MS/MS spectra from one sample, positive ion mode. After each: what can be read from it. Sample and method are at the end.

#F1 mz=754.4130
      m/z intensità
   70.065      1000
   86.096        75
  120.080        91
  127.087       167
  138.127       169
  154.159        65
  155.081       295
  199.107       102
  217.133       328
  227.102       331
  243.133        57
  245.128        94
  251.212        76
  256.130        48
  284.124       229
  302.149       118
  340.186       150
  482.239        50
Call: By mass alone: 155.081 C7H11N2O2+, 154.159 C10H20N+, 138.127 C9H16N+, 127.087 C6H11N2O+, 120.080 C8H10N+, 86.096 C5H12N+, 70.065 C4H8N+. Often a marker: 70.065 (proline immonium); isomers are possible. RT = 4.6 min

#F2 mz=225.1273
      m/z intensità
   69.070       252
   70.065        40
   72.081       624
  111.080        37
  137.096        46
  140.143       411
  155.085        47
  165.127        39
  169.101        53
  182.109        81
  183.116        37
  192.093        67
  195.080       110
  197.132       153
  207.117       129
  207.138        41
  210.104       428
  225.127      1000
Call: Tentative composition C16H17O+. RT = 4.5 min.
Peak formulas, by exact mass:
- 225.127 C16H17O+ precursor
- 210.104 C15H14O+•
- 207.117 C16H15+
- 197.132 C15H17+
- 195.080 C14H11O+
- 192.093 C15H12+•
- 183.116 C14H15+
- 182.109 C14H14+•
- 169.101 C13H13+
- 155.085 C12H11+
- 137.096 C9H13O+
- 111.080 C7H11O+
- 69.070 C5H9+

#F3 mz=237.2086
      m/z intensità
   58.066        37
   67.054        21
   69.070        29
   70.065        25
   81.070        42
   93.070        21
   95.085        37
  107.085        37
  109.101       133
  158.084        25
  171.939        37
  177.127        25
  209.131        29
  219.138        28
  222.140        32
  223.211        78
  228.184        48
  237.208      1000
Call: By mass alone: 70.065 C4H8N+, 58.066 C3H8N+. Often a marker: 70.065 (proline immonium); isomers are possible. RT = 4.5 min

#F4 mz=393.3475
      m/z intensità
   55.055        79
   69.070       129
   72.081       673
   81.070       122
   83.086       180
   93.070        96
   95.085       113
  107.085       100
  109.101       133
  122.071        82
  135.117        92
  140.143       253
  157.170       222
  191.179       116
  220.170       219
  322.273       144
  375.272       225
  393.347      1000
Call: Ion C24H45N2O2+, likely [M+H]+ of C24H44N2O2; structure open. RT = 4.5 min.
Peak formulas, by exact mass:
- 393.347 C24H45N2O2+ precursor
- 322.273 C20H36NO2+
- 220.170 C14H22NO+
- 191.179 C14H23+
- 157.170 C9H21N2+
- 140.143 C9H18N+
- 135.117 C10H15+
- 109.101 C8H13+
- 107.085 C8H11+
- 95.085 C7H11+
- 93.070 C7H9+
- 83.086 C6H11+
- 81.070 C6H9+
- 72.081 C4H10N+
- 69.070 C5H9+
- 55.055 C4H7+

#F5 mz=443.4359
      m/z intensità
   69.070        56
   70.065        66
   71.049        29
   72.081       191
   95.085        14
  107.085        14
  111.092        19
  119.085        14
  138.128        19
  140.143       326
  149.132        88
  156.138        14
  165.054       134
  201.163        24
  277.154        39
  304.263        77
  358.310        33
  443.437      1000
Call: By mass alone: 149.132 C11H17+, 140.143 C9H18N+, 138.128 C9H16N+, 111.092 C6H11N2+, 72.081 C4H10N+, 71.049 C4H7O+, 70.065 C4H8N+, 69.070 C5H9+. Often a marker: 70.065 (proline immonium); isomers are possible. RT = 4.5 min

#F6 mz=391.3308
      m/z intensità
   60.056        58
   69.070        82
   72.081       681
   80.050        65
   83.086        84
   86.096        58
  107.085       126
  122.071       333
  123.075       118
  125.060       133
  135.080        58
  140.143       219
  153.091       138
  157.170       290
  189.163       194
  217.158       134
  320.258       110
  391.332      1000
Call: By mass alone: 157.170 C9H21N2+, 140.143 C9H18N+, 135.080 C9H11O+, 125.060 C7H9O2+, 122.071 C6H8N3+, 107.085 C8H11+, 86.096 C5H12N+, 83.086 C6H11+, 80.050 C5H6N+, 72.081 C4H10N+, 69.070 C5H9+. RT = 4.4 min

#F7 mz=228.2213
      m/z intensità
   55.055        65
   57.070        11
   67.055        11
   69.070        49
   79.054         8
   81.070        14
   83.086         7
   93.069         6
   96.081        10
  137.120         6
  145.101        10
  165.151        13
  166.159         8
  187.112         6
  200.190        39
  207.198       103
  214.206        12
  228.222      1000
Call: Neutral losses: C2H4 to 200.190. RT = 4.4 min

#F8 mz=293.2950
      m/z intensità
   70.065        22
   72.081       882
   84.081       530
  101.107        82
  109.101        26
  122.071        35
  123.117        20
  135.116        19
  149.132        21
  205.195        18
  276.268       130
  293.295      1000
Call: [M+H]+ of C19H36N2; a weak lead is CC(C)=CCCC(C)=CCCC(C)=CCNCCCCN or something close to it. RT = 4.5 min.
Structure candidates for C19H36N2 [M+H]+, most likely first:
- CC(C)=CCCC(C)=CCCC(C)=CCNCCCCN 0.39
- something else 0.61
Peak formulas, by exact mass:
- 293.295 C19H37N2+ precursor
- 276.268 C19H34N+
- 101.107 C5H13N2+
- 84.081 C5H10N+
- 72.081 C4H10N+

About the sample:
Source given for the study: environmental samples
MS platform: Q Exactive
Run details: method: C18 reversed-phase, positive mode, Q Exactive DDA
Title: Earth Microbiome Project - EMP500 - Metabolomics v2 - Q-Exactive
